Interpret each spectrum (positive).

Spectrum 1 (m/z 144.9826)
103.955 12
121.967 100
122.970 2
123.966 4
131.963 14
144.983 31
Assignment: Likely inorganic or metal-containing ion. A better scan would help confirm this. RT 14.6 min.

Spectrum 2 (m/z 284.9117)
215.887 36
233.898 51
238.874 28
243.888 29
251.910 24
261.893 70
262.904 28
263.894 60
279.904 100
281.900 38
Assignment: Likely inorganic or metal-containing ion. RT 14.0 min.

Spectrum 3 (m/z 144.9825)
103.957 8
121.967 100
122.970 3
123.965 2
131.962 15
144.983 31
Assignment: Likely inorganic or metal-containing ion. RT 14.0 min.

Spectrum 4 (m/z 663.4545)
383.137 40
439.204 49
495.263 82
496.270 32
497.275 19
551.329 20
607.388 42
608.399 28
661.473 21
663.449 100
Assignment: [M+H]+ of C42H63O4P; a weak lead is Tris(2,4-di-tert-butylphenyl)phosphate, CC(C)(C)c1ccc(OP(=O)(Oc2ccc(C(C)(C)C)cc2C(C)(C)C)Oc2ccc(C(C)(C)C)cc2C(C)(C)C)c(C(C)(C)C)c1 or something close to it. Class: Organic phosphoric acids and derivatives. RT 14.4 min.
Structure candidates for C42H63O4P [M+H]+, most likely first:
- Tris(2,4-di-tert-butylphenyl)phosphate, CC(C)(C)c1ccc(OP(=O)(Oc2ccc(C(C)(C)C)cc2C(C)(C)C)Oc2ccc(C(C)(C)C)cc2C(C)(C)C)c(C(C)(C)C)c1, p=0.40
- tris(2,6-ditert-butylphenyl) phosphate, CC(C)(C)c1cccc(C(C)(C)C)c1OP(=O)(Oc1c(C(C)(C)C)cccc1C(C)(C)C)Oc1c(C(C)(C)C)cccc1C(C)(C)C, p=0.07
- tris(2,5-ditert-butylphenyl) phosphate, CC(C)(C)c1ccc(C(C)(C)C)c(OP(=O)(Oc2cc(C(C)(C)C)ccc2C(C)(C)C)Oc2cc(C(C)(C)C)ccc2C(C)(C)C)c1, p=0.03
- none of these, p=0.50
Annotated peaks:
- 663.449: C42H64O4P+ (precursor)
- 608.399: C38H57O4P+•
- 607.388: C38H56O4P+ (C4H8 lost)
- 551.329: C34H48O4P+ (C8H16 lost)
- 495.263: C30H40O4P+ (C12H24 lost)
- 439.204: C26H32O4P+

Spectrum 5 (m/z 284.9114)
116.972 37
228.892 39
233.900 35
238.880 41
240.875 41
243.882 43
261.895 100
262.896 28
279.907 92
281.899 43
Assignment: Likely inorganic or metal-containing ion. RT 14.2 min.

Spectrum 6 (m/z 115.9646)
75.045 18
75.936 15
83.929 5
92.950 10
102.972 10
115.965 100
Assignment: Likely inorganic or metal-containing ion. RT 14.1 min.

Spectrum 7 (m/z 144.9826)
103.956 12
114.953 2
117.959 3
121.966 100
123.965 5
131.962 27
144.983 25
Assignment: Likely inorganic or metal-containing ion. RT 14.0 min.

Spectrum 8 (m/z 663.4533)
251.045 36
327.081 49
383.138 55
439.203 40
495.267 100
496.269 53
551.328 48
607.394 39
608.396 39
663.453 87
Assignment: Likely Tris(2,4-di-tert-butylphenyl)phosphate, CC(C)(C)c1ccc(OP(=O)(Oc2ccc(C(C)(C)C)cc2C(C)(C)C)Oc2ccc(C(C)(C)C)cc2C(C)(C)C)c(C(C)(C)C)c1 or a close isomer (C42H63O4P, [M+H]+). Class: Organic phosphoric acids and derivatives. RT 14.5 min.
Structure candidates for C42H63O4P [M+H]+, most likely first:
- Tris(2,4-di-tert-butylphenyl)phosphate, CC(C)(C)c1ccc(OP(=O)(Oc2ccc(C(C)(C)C)cc2C(C)(C)C)Oc2ccc(C(C)(C)C)cc2C(C)(C)C)c(C(C)(C)C)c1, p=0.40
- none of these, p=0.60
Annotated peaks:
- 663.453: C42H64O4P+ (precursor)
- 608.396: C38H57O4P+•
- 607.394: C38H56O4P+ (C4H8 lost)
- 551.328: C34H48O4P+ (C8H16 lost)
- 495.267: C30H40O4P+ (C12H24 lost)
- 439.203: C26H32O4P+
- 251.045: C12H12O4P+

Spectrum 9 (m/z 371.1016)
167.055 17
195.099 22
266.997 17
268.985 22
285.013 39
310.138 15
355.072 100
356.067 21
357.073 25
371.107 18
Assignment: Likely siloxane background ion. A better scan would help confirm this. RT 14.0 min.

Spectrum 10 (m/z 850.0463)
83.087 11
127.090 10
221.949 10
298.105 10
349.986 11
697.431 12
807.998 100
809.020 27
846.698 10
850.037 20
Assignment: Precursor loses C3H6 to 807.998. No confident formula. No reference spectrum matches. RT 14.3 min.

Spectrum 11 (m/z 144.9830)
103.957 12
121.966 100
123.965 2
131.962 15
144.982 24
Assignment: Likely inorganic or metal-containing ion. RT 14.0 min.

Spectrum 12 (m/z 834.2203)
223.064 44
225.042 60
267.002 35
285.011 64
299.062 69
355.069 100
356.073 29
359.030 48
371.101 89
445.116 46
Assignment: Likely siloxane background ion. RT 14.2 min.

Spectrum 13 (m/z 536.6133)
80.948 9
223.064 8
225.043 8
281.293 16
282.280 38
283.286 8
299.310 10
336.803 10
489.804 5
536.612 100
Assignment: No confident formula. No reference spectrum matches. RT 14.4 min.

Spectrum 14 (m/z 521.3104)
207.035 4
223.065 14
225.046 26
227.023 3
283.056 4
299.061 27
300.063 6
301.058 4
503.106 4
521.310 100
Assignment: Likely siloxane background ion. A better scan would help confirm this. RT 14.3 min.

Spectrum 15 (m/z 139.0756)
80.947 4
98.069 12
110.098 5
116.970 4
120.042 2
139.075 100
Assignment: Best ion formula, uncertain: C8H11O2+. A better scan would help confirm this. RT 14.0 min.

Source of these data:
Instrument: maXis 4G
Study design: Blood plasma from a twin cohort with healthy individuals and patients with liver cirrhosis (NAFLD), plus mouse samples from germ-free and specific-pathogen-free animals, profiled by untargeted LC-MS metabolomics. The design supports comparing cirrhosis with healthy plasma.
Sample metadata: run type: blank
Project: Nobel twin study blood plasma
Keywords: blood, serum, twins, NAFLD, Cirrhosis
